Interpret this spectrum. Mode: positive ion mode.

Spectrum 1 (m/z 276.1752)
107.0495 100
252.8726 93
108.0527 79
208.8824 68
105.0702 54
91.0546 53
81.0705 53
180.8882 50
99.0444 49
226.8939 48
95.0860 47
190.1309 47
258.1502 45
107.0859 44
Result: Tentative composition C20H22N+. The call may need more than this one scan. Retention 3.7 min.

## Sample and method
Source given for the study: chemicals
Mass spectrometer: Q Exactive Plus
Dose: 50 uM
Time: 10080 min
Setting: Floor surface
Material: phenylacetyl L-glutamine
Study: Swabbing Project Massive Documents data
Tags: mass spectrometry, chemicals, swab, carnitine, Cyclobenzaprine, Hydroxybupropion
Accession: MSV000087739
